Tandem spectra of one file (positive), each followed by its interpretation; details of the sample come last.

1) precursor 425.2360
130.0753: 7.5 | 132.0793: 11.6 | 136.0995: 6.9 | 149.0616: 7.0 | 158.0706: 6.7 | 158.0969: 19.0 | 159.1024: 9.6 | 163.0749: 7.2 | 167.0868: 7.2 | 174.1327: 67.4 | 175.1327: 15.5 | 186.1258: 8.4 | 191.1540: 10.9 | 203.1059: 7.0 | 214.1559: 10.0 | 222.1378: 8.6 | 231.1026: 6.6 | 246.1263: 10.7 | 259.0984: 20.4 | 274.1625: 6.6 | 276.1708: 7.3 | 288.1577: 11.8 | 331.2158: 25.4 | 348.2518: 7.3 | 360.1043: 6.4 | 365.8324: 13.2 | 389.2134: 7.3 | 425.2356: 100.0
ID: Ion formula probably C26H33O5+. A better scan would help confirm this. Retention 139 s.

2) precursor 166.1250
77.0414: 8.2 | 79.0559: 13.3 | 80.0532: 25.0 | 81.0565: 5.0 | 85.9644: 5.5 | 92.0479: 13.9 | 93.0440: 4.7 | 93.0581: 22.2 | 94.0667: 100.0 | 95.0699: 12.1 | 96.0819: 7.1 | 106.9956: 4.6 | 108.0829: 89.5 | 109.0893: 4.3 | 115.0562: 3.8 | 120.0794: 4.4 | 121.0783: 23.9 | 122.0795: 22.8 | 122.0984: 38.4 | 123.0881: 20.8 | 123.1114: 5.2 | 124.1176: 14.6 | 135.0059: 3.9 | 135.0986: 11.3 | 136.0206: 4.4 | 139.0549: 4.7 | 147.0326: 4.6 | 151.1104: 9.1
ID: Ion formula probably C10H16NO+. Much of the strong signal is not assigned to this ion. Retention 139 s.

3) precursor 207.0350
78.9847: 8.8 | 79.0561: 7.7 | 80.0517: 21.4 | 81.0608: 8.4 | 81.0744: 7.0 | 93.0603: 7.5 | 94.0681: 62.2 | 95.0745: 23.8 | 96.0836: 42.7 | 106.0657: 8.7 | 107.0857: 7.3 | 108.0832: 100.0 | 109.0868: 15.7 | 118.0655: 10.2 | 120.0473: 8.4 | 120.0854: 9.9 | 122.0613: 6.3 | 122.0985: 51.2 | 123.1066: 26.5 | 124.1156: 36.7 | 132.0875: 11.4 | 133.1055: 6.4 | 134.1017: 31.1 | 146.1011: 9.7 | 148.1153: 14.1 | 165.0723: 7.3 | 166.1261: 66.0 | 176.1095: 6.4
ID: No confident formula. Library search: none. Retention 140 s.

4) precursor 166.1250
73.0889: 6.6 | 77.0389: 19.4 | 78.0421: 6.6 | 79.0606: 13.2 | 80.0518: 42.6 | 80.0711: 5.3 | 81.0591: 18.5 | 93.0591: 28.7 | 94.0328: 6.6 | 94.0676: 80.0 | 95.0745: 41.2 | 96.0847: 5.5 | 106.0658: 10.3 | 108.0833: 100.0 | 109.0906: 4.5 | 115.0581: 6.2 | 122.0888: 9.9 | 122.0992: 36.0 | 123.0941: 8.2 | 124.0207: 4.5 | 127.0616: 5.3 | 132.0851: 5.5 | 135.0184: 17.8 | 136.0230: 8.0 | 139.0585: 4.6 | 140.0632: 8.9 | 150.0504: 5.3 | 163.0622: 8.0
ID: Ion formula probably C10H16NO+. Much of the strong signal is not assigned to this ion. Retention 140 s.

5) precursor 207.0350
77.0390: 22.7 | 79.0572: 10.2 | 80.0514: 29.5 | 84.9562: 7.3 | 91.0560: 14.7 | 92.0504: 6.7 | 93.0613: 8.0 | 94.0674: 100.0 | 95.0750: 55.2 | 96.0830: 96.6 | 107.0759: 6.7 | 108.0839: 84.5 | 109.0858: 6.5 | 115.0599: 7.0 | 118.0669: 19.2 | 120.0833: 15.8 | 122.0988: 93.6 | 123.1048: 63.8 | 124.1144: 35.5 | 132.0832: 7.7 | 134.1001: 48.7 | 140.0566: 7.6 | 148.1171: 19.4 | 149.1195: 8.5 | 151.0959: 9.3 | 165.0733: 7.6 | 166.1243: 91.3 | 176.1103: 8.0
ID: By mass alone: 92.0504 C6H6N+. No confident formula. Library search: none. Retention 140 s.

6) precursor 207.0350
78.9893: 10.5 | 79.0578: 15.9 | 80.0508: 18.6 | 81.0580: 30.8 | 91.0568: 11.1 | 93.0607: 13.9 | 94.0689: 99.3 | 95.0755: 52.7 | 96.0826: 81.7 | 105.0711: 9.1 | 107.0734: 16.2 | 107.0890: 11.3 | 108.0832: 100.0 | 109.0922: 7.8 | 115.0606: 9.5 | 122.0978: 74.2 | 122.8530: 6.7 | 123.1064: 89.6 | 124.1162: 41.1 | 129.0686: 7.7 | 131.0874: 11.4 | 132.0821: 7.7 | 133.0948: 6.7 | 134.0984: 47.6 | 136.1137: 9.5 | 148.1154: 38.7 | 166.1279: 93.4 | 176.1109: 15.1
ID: By mass alone: 80.0508 C5H6N+. No confident formula. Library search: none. Retention 141 s.

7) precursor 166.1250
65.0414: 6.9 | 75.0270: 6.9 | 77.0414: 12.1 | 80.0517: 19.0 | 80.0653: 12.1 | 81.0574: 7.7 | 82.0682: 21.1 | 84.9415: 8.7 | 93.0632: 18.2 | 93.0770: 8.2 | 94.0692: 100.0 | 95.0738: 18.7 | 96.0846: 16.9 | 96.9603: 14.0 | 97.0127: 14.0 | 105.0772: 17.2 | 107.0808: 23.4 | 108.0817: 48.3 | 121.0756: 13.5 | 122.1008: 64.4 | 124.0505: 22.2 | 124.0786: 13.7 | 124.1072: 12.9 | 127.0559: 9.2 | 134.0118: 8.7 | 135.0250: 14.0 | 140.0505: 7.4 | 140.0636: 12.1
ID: Losses from the precursor: C3H6 to 124.0786. By mass alone: 108.0817 C7H10N+. No confident formula. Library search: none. Retention 141 s.

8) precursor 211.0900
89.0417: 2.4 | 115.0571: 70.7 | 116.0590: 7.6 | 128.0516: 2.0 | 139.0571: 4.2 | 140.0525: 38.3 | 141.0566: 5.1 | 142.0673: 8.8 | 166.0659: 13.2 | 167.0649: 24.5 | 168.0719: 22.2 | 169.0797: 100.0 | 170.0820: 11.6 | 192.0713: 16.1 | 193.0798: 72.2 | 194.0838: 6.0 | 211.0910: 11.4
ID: Losses from the precursor: H2O to 193.0798, C2H2O to 169.0797. No confident formula. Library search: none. Retention 148 s.

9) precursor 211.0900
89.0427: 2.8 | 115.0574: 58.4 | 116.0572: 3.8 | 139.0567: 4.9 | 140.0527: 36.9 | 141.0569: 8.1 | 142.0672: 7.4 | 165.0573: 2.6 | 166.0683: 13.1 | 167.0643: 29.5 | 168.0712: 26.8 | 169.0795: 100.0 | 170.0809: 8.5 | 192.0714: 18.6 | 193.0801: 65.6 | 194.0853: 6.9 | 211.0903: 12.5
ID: Losses from the precursor: H2O to 193.0801, C2H2O to 169.0795, CH3NO to 166.0683. No confident formula. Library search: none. Retention 149 s.

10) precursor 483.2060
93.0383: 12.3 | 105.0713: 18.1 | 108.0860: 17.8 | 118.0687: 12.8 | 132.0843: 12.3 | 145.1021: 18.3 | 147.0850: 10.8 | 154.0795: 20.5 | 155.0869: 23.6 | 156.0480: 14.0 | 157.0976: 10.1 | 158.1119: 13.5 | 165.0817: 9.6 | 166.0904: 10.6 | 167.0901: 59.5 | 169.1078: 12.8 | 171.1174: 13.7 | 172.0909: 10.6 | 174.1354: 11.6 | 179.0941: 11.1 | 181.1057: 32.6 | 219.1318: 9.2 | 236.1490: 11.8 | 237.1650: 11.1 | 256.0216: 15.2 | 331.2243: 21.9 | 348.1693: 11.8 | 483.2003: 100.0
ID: By mass alone: 174.1354 C6H16N5O+, 171.1174 C13H15+, 155.0869 C12H11+, 145.1021 C11H13+, 105.0713 C8H9+. No confident formula. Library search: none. Retention 151 s.

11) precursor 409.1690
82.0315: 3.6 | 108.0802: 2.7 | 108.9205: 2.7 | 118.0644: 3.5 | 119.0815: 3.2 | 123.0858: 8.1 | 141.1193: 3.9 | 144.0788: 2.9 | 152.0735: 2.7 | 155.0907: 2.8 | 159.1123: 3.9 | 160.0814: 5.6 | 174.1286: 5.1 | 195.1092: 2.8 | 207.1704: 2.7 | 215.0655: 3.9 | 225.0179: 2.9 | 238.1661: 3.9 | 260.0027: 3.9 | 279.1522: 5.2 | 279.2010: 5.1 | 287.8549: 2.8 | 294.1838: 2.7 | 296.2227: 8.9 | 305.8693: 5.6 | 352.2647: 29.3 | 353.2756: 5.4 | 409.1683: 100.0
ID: By mass alone: 174.1286 C12H16N+. No confident formula. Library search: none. Retention 152 s.

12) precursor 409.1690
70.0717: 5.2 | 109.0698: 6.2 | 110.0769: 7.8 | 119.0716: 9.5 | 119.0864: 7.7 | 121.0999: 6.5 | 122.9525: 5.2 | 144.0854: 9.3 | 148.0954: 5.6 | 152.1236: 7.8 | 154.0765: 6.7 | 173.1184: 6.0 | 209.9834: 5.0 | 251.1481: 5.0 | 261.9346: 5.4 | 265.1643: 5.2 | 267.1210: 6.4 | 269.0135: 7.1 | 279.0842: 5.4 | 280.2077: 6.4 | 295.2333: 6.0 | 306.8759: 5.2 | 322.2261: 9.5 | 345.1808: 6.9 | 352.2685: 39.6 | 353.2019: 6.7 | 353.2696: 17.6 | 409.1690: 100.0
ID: By mass alone: 173.1184 C9H17O3+, 119.0864 C9H11+, 119.0716 C5H11O3+. No confident formula. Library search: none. Retention 153 s.

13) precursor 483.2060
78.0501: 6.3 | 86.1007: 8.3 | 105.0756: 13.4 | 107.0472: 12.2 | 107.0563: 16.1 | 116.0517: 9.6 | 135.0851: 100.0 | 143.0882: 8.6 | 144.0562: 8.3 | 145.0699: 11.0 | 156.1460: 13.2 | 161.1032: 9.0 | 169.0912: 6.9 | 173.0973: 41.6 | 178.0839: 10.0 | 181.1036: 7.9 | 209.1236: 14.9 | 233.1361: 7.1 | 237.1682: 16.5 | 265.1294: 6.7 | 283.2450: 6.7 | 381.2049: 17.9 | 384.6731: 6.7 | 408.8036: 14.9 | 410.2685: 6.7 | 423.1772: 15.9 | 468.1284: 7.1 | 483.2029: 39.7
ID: By mass alone: 144.0562 C8H6N3+. No confident formula. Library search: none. Retention 154 s.

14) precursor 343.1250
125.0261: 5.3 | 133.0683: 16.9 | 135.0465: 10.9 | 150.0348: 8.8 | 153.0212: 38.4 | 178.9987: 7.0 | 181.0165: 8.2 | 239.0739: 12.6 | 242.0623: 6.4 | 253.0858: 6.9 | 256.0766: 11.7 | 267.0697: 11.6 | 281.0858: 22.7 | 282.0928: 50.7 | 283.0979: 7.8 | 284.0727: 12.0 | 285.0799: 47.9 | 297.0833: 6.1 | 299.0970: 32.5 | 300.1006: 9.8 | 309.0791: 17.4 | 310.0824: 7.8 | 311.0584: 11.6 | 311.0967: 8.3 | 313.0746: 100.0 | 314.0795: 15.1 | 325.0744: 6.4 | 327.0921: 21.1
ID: Likely metal adduct ion. Confidence 0.62. Retention 157 s.

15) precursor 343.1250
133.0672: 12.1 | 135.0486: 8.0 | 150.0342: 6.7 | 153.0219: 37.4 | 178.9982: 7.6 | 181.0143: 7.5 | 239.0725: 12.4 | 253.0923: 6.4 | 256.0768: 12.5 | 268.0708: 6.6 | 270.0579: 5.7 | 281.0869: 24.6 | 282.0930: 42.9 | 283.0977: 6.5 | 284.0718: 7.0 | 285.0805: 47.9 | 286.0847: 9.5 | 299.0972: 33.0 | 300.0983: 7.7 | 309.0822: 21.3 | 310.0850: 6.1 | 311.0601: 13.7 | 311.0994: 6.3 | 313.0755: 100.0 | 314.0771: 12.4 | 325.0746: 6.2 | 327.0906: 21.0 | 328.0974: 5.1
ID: Likely metal adduct ion. Confidence 0.62. Retention 157 s.

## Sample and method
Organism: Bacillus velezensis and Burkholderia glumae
MS platform: Xevo G2 Q-Tof
Preparation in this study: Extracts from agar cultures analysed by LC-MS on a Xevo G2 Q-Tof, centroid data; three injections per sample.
Treatment: co-culture with B. glumae
Setting: co-culture zone, pathogen side
Project: Cocultivos B. velezensis contra patogenos B. glumae, G. graminis y R. solani
